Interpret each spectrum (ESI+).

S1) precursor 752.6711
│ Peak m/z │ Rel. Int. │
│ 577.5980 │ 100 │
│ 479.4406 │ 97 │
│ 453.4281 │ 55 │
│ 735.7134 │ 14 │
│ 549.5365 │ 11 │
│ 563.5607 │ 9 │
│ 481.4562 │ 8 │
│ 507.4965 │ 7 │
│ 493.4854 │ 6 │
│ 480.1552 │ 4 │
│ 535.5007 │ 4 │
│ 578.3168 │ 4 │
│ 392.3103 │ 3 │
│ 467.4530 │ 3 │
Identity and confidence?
The ion is C46H90NO6+. This scan alone may not settle the call. RT = 4020 s

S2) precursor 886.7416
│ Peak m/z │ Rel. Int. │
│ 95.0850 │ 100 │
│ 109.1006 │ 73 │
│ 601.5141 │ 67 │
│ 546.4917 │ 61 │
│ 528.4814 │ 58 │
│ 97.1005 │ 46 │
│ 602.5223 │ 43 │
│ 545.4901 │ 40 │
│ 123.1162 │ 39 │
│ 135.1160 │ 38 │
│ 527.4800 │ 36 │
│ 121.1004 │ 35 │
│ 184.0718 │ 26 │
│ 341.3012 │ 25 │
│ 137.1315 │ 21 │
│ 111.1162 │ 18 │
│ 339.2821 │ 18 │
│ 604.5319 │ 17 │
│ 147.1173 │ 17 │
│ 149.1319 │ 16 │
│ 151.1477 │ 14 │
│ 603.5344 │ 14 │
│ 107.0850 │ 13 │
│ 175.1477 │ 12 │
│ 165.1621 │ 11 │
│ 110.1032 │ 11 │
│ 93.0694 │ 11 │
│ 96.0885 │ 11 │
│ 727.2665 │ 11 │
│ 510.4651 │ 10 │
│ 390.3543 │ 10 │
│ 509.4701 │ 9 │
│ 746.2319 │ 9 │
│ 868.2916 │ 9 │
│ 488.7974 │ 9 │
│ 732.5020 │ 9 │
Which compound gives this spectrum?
By mass alone: 151.1477 C11H19+, 149.1319 C11H17+, 137.1315 C10H17+, 135.1160 C10H15+, 123.1162 C9H15+, 121.1004 C9H13+, 111.1162 C8H15+, 109.1006 C8H13+, 107.0850 C8H11+, 97.1005 C7H13+, 95.0850 C7H11+, 93.0694 C7H9+. No confident formula. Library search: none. RT = 4021 s

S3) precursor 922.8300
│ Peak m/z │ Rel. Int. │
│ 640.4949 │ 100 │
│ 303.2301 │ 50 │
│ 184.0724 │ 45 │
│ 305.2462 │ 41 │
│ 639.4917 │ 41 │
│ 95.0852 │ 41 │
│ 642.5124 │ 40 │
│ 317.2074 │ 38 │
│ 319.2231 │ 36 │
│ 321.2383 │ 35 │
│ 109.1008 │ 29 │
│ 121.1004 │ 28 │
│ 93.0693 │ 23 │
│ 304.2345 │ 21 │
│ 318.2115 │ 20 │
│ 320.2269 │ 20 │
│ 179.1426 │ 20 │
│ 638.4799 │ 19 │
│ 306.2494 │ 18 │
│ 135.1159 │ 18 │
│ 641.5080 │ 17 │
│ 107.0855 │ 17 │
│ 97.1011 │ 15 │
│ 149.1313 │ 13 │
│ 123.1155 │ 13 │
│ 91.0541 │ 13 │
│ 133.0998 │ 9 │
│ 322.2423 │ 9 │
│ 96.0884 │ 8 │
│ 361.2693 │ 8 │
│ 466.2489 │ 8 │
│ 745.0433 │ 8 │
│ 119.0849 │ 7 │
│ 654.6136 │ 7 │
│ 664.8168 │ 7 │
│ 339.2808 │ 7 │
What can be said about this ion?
By mass alone: 149.1313 C11H17+, 135.1159 C10H15+, 121.1004 C9H13+, 119.0849 C9H11+, 109.1008 C8H13+, 107.0855 C8H11+, 97.1011 C7H13+, 95.0852 C7H11+, 93.0693 C7H9+, 91.0541 C7H7+. No confident formula. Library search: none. RT = 4021 s

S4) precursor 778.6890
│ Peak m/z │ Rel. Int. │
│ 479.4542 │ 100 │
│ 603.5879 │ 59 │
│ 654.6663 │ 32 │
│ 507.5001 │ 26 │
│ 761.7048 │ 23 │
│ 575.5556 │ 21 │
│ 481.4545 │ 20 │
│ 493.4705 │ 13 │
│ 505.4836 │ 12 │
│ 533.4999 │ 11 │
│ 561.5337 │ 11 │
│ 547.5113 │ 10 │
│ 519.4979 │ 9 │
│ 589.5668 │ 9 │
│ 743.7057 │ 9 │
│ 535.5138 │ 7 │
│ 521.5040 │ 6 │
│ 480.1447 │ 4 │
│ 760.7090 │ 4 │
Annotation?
The ion is C48H92NO6+. This scan alone may not settle the call. RT = 4025 s

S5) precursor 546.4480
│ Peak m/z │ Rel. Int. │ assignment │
│ 100.1117 │ 100 │ C6H14N+ │
│ 95.0852 │ 23 │ C7H11+ │
│ 109.1006 │ 16 │ C8H13+ │
│ 121.1005 │ 14 │ C9H13+ │
│ 135.1162 │ 9 │ C10H15+ │
│ 93.0694 │ 9 │ C7H9+ │
│ 107.0852 │ 7 │ C8H11+ │
│ 123.1161 │ 6 │ C9H15+ │
│ 133.1001 │ 4 │ C10H13+ │
│ 97.1012 │ 4 │  │
│ 136.1191 │ 3 │  │
│ 105.0685 │ 3 │  │
│ 149.1320 │ 3 │  │
Identity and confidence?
Ion formula probably C34H60NO4+. This scan alone may not settle the call. RT = 4026 s

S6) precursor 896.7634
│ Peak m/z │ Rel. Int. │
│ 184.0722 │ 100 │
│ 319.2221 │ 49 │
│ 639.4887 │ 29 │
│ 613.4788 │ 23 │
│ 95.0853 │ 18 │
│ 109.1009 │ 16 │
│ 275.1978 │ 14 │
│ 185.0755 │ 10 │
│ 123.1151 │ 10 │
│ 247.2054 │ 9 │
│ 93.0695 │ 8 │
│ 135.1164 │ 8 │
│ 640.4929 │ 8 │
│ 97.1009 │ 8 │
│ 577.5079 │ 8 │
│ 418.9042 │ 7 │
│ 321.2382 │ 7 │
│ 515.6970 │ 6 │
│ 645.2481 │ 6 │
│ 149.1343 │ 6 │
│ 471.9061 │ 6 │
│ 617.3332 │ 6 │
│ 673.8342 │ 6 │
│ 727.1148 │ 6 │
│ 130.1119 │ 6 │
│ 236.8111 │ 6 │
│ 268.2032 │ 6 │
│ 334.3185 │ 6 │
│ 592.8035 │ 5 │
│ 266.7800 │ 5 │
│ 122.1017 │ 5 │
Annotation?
By mass alone: 135.1164 C10H15+, 109.1009 C8H13+, 97.1009 C7H13+, 95.0853 C7H11+, 93.0695 C7H9+. No confident formula. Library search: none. RT = 4037 s

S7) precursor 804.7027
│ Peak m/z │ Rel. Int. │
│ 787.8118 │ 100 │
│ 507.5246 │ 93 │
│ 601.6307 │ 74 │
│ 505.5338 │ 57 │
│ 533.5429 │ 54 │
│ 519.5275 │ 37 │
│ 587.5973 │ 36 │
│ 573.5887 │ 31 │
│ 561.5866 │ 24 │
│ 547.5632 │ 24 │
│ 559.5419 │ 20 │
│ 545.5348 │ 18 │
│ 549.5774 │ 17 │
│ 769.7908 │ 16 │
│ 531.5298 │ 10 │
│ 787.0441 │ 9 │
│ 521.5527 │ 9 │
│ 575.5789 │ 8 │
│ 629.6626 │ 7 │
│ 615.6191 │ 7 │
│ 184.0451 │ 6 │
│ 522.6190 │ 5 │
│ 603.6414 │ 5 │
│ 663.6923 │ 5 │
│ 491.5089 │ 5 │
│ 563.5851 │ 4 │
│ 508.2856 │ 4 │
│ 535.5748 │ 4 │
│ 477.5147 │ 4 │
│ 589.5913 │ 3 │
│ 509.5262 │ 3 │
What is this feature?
Ion formula probably C50H94NO6+. RT = 4038 s

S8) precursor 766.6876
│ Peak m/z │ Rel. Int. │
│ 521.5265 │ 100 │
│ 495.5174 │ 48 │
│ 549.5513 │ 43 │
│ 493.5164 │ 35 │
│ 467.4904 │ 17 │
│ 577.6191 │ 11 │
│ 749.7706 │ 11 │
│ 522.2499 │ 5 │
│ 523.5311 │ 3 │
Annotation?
The ion is C47H92NO6+. This scan alone may not settle the call. RT = 4048 s

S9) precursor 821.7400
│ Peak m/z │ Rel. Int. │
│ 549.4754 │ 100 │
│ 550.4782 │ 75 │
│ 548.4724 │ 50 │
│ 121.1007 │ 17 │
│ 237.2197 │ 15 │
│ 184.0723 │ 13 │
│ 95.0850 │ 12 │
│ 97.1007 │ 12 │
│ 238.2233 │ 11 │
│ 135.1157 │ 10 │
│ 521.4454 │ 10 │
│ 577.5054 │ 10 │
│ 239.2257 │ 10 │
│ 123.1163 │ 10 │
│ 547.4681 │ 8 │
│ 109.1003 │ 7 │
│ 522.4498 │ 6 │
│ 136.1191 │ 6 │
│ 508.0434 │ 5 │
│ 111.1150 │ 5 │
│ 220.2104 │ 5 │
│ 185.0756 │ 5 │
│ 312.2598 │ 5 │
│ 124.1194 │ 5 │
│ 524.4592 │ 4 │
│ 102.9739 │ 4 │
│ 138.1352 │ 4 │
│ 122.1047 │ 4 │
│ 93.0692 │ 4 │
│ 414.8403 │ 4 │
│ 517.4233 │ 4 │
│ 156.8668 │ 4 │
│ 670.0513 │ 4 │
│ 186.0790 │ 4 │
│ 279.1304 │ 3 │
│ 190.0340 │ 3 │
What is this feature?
Ion formula probably C51H98NO6+. The selected precursor is its M+1 isotope peak. RT = 4060 s

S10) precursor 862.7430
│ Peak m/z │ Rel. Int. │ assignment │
│ 577.5143 │ 100 │ C37H69O4+ │
│ 603.5263 │ 14 │  │
│ 313.2718 │ 14 │ C19H37O3+ │
│ 95.0850 │ 10 │ C7H11+ │
│ 265.2509 │ 10 │ C18H33O+ │
│ 207.9969 │ 10 │  │
│ 109.1005 │ 8 │ C8H13+ │
│ 339.2852 │ 8 │  │
│ 135.1161 │ 6 │ C10H15+ │
│ 575.4968 │ 6 │  │
│ 184.0724 │ 6 │  │
│ 239.2348 │ 5 │ C16H31O+ │
│ 123.1156 │ 4 │ C9H15+ │
│ 316.6793 │ 4 │  │
│ 398.2812 │ 4 │  │
│ 261.7758 │ 4 │  │
│ 563.2228 │ 4 │  │
│ 565.3680 │ 3 │  │
│ 151.1508 │ 3 │  │
│ 336.6876 │ 3 │  │
│ 120.9327 │ 3 │  │
│ 860.0748 │ 3 │  │
│ 415.4958 │ 3 │  │
What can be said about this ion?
Ion formula probably C53H100NO7+. RT = 4065 s

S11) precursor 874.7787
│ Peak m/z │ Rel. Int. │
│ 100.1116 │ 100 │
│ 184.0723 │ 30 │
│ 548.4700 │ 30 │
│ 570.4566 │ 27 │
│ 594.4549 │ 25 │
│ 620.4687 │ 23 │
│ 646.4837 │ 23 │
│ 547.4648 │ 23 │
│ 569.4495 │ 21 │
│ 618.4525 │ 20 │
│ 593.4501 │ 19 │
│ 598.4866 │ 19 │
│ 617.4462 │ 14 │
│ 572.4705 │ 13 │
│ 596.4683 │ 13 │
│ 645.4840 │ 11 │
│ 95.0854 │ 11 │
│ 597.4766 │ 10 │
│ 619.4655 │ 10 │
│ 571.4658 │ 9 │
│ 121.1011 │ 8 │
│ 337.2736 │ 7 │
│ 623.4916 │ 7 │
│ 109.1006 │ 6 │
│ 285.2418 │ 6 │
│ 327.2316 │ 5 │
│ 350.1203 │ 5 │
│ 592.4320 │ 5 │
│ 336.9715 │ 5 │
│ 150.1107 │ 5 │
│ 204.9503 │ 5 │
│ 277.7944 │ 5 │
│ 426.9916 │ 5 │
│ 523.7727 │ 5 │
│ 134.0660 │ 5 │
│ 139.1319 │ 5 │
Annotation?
Ion formula probably C55H104NO6+. RT = 4066 s

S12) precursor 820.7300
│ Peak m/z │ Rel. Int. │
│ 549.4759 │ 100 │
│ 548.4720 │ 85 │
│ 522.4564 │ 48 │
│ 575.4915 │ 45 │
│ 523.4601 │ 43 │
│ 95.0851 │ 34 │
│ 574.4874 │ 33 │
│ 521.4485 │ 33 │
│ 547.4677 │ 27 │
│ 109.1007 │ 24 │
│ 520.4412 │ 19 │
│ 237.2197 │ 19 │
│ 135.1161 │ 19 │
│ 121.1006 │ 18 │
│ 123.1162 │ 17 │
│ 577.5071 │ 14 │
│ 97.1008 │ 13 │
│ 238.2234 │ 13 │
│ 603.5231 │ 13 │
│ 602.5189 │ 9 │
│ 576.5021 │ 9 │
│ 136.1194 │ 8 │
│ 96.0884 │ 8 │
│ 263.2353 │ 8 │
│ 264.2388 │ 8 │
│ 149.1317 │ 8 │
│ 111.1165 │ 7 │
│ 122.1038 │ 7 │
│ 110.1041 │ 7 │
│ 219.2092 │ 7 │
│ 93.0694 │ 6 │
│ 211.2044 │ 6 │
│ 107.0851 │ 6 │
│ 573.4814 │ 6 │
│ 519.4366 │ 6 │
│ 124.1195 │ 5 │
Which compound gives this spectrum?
Ion formula probably C51H98NO6+. This scan alone may not settle the call. RT = 4069 s

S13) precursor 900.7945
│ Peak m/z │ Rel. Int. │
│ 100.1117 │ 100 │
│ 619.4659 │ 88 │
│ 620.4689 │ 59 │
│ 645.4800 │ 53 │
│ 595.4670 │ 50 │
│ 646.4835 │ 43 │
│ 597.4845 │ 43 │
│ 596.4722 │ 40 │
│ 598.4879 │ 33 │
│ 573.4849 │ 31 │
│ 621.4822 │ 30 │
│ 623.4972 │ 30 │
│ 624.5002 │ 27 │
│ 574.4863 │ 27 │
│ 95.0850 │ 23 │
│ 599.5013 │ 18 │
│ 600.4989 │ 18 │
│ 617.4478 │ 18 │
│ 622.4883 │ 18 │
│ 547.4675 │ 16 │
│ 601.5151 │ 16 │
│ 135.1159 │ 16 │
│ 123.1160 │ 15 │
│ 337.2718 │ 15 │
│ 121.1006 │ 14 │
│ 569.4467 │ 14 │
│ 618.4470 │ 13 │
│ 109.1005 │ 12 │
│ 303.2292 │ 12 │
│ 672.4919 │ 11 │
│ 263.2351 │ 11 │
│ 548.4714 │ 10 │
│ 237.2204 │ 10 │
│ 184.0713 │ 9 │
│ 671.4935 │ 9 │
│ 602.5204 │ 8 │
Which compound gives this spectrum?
Ion formula probably C57H106NO6+. RT = 4070 s

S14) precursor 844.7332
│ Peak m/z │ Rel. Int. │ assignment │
│ 573.5430 │ 100 │ C35H73O5+ │
│ 827.7749 │ 47 │  │
│ 547.5337 │ 34 │  │
│ 545.5382 │ 6 │  │
│ 809.7773 │ 6 │  │
│ 574.2294 │ 5 │  │
│ 601.5834 │ 5 │  │
│ 575.5108 │ 3 │  │
What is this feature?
Likely formula C53H94O6 ([M+NH4]+, ion C53H98NO6+). This scan alone may not settle the call. RT = 4072 s

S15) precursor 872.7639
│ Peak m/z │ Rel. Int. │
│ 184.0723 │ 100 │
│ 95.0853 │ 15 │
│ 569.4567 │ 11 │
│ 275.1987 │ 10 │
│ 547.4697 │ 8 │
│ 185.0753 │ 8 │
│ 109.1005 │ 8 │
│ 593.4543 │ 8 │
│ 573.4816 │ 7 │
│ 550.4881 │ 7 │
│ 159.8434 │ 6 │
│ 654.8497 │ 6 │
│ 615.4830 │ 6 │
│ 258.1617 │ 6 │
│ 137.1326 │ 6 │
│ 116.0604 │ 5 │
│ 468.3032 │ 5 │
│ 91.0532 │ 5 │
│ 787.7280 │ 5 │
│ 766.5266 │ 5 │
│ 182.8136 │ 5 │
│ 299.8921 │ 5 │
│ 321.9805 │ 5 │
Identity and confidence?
By mass alone: 109.1005 C8H13+, 95.0853 C7H11+, 91.0532 C7H7+. No confident formula. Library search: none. RT = 4073 s

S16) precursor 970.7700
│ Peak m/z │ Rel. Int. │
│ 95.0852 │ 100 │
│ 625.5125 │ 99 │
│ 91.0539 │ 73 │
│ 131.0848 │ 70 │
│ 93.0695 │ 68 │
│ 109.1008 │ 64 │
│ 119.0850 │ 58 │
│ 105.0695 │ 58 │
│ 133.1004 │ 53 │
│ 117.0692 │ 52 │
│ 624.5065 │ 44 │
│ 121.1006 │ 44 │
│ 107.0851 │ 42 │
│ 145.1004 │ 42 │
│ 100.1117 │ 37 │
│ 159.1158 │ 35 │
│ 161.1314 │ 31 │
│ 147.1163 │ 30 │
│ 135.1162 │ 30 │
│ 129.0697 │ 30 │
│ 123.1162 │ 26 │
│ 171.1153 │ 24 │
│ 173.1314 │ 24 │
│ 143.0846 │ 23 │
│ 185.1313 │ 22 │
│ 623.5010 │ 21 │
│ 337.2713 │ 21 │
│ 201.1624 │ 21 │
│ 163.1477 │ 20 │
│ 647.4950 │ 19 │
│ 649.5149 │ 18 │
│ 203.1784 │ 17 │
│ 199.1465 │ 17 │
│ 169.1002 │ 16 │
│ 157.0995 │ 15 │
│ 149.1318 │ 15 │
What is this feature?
Ion formula probably C63H102NO6+. The selected precursor is its M+2 isotope peak. RT = 4077 s

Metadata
Organism: Mus musculus
MS platform: LTQ Orbitrap Velos
Study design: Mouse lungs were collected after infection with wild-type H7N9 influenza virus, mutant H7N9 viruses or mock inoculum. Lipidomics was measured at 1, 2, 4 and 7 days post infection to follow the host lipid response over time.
Material: lung
Method: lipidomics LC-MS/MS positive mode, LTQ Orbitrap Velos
Time: 2 days
Project: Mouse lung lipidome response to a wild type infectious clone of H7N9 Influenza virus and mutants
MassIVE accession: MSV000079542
